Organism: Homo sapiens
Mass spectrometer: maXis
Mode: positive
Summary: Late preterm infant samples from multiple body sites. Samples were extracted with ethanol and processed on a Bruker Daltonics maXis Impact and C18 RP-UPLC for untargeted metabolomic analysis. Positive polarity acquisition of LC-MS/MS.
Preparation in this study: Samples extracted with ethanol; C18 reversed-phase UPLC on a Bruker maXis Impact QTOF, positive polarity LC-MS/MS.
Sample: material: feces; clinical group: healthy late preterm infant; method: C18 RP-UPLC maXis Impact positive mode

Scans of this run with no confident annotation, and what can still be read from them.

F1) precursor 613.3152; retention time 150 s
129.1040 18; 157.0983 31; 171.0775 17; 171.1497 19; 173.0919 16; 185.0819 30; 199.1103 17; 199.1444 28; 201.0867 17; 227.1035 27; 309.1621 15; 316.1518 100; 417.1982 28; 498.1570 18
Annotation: Fragments with one fitting formula: 129.1040 C6H13N2O+.

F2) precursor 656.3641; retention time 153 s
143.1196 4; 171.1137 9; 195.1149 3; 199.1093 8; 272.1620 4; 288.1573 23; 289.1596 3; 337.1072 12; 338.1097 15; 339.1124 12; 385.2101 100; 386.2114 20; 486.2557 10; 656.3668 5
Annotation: C29H50N7O10+; most likely C29H49N7O10 as [M+H]+. No structure assigned. Class: Polypeptides. (p = 0.90).
Assigned peaks: 171.1137 C8H15N2O2+ | 199.1093 C9H15N2O3+ | 656.3668 C29H50N7O10+ (precursor)
Possible structures for C29H49N7O10 [M+H]+ (probability): CC(N)C(=O)NC(C(=O)NC(C(=O)N1CCCC1C(=O)N1CCCC1C(=O)NC(C(=O)NC(C)C(=O)O)C(C)O)C(C)O)C(C)C (in silico), p=15% | something else, p=85%

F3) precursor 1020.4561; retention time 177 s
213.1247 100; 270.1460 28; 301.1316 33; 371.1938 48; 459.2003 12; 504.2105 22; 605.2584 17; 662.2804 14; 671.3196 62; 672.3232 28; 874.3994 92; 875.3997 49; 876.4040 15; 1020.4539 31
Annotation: Ion formula probably C45H66N9O18+. (p = 0.52).
Assigned peaks: 213.1247 C10H17N2O3+ | 1020.4539 C45H66N9O18+ (precursor)
